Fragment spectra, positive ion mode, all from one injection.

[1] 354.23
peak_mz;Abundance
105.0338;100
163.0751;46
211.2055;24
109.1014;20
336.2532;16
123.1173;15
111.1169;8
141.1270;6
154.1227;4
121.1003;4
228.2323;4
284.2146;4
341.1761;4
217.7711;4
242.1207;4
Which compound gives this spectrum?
Small ions: 123.1173 C9H15+, 111.1169 C8H15+, 109.1014 C8H13+. RT 5.6 min.

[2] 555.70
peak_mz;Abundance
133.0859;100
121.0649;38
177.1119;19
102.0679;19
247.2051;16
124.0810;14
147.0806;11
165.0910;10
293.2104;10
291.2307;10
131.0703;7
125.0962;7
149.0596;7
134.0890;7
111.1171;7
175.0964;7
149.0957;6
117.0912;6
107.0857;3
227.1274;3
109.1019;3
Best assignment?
Small ions: 133.0859 C6H13O3+, 131.0703 C6H11O3+, 125.0962 C8H13O+, 121.0649 C8H9O+, 111.1171 C8H15+. RT 5.6 min.

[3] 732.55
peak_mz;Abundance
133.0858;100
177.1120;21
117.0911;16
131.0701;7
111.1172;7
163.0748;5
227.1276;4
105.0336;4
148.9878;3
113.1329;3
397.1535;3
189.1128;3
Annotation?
Small ions: 133.0858 C6H13O3+, 131.0701 C6H11O3+, 117.0911 C6H13O2+, 111.1172 C8H15+. RT 5.6 min.

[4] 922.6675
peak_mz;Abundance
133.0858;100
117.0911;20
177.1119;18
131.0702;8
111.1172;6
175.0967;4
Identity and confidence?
Small ions: 133.0858 C6H13O3+, 131.0702 C6H11O3+, 117.0911 C6H13O2+, 111.1172 C8H15+. RT 5.8 min.

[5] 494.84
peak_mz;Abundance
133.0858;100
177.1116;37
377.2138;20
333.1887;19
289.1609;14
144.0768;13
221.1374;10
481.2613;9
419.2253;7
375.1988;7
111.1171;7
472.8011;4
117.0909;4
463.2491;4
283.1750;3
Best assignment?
Small ions: 144.0768 C5H10N3O2+, 133.0858 C6H13O3+, 111.1171 C8H15+. RT 6.1 min.

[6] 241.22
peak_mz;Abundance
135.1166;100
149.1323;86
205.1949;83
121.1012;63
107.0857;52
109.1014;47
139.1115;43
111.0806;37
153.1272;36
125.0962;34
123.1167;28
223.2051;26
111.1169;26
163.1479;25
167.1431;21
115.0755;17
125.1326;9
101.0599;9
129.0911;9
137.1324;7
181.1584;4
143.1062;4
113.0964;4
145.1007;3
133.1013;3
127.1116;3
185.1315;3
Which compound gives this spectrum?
Unknown. RT 6.2 min.

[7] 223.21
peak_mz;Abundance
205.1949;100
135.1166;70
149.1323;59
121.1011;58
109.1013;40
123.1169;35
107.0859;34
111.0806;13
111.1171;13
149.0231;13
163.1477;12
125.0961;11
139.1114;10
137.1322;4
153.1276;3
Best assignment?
No annotation. RT 6.2 min.

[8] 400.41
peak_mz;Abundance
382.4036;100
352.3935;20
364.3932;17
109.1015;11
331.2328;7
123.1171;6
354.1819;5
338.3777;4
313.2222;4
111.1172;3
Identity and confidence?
Small ions: 123.1171 C9H15+, 109.1015 C8H13+. RT 6.5 min.

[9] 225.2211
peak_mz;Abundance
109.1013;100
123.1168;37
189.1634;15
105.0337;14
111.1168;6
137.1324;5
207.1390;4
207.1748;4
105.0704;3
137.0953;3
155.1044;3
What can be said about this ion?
Small ions: 137.1324 C10H17+, 123.1168 C9H15+, 111.1168 C8H15+, 109.1013 C8H13+. RT 6.6 min.

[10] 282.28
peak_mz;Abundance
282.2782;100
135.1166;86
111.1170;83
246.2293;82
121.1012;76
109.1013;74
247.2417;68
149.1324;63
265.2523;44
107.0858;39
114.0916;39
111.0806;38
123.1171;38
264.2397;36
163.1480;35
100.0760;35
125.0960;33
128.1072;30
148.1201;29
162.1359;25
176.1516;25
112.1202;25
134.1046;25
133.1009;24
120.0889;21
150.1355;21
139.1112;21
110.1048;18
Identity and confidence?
Small ions: 123.1171 C9H15+, 114.0916 C6H12NO+, 111.1170 C8H15+, 111.0806 C7H11O+, 109.1013 C8H13+. RT 6.7 min.

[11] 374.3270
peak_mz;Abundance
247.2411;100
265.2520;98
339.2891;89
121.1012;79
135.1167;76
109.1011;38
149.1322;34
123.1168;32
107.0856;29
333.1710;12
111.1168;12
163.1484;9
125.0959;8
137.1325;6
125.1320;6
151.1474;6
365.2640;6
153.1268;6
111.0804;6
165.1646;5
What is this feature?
Small ions: 149.1322 C11H17+, 135.1167 C10H15+, 123.1168 C9H15+, 109.1011 C8H13+, 107.0856 C8H11+. RT 6.7 min.

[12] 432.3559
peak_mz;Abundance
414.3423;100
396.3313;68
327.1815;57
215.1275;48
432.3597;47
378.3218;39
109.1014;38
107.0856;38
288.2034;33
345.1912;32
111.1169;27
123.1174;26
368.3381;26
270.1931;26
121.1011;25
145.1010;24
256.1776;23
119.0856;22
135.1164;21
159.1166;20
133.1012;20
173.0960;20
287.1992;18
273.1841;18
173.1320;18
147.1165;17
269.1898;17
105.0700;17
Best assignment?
Small ions: 145.1010 C11H13+, 123.1174 C9H15+, 111.1169 C8H15+, 109.1014 C8H13+, 107.0856 C8H11+. RT 7.0 min.

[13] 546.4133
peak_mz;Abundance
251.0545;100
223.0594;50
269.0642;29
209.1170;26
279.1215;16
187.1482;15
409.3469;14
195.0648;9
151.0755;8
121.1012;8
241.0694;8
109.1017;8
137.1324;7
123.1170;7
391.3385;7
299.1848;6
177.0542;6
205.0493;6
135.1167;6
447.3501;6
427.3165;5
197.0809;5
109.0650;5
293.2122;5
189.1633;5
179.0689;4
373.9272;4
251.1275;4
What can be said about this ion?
Small ions: 151.0755 C9H11O2+, 137.1324 C10H17+, 135.1167 C10H15+, 123.1170 C9H15+, 109.1017 C8H13+. RT 7.1 min.

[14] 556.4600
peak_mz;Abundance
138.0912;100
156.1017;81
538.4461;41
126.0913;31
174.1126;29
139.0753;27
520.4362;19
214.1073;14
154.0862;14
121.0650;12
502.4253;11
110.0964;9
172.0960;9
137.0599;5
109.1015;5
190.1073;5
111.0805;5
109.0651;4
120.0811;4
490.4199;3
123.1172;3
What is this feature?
Small ions: 174.1126 C8H16NO3+, 156.1017 C8H14NO2+, 154.0862 C8H12NO2+, 138.0912 C8H12NO+, 126.0913 C7H12NO+. RT 7.3 min.

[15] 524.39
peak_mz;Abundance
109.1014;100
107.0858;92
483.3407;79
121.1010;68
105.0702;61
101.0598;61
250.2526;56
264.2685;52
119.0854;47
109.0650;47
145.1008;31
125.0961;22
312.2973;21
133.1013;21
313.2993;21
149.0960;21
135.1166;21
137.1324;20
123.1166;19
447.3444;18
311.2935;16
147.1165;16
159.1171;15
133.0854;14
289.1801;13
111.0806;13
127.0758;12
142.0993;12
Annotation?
Small ions: 119.0854 C9H11+, 109.1014 C8H13+, 107.0858 C8H11+, 105.0702 C8H9+, 101.0598 C5H9O2+. RT 7.5 min.

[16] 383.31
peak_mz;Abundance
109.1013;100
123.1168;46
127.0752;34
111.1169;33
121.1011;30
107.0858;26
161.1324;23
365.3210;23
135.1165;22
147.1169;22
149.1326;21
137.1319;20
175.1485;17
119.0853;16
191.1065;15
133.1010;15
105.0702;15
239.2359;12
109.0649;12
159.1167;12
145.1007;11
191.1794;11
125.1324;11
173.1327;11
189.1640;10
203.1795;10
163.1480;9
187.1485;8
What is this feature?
Small ions: 127.0752 C7H11O2+, 123.1168 C9H15+, 111.1169 C8H15+, 109.1013 C8H13+, 107.0858 C8H11+. RT 7.5 min.

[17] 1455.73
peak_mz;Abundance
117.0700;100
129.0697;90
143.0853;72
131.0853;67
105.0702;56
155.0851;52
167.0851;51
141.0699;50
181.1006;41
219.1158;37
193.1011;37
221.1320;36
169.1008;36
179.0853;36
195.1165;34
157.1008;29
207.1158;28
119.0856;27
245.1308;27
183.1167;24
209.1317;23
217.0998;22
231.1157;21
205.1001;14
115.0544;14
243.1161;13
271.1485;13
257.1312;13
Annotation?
Small ions: 143.0853 C11H11+, 131.0853 C10H11+, 129.0697 C10H9+, 117.0700 C9H9+, 105.0702 C8H9+. RT 7.5 min.

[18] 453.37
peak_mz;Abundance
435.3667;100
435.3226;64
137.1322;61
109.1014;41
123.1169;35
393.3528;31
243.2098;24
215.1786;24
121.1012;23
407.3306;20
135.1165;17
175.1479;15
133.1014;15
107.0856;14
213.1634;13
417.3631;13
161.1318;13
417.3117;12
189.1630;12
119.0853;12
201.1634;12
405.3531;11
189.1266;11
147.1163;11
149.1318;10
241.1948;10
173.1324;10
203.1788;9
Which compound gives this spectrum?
Small ions: 137.1322 C10H17+, 135.1165 C10H15+, 133.1014 C10H13+, 123.1169 C9H15+, 109.1014 C8H13+. RT 7.5 min.

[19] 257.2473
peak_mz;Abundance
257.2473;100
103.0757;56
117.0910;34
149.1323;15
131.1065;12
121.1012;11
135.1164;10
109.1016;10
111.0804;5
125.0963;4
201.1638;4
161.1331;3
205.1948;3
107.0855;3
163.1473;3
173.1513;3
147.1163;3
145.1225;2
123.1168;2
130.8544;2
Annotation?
Small ions: 131.1065 C7H15O2+, 117.0910 C6H13O2+, 103.0757 C5H11O2+. RT 7.5 min.

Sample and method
Organisms in the study include: Homo sapiens, Felis catus
MS platform: qExactive
Method: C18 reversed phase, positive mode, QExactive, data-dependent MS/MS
Extract: 70% methanol swab extract
Data set: Fermentation Festival Samples GNPS
Accession: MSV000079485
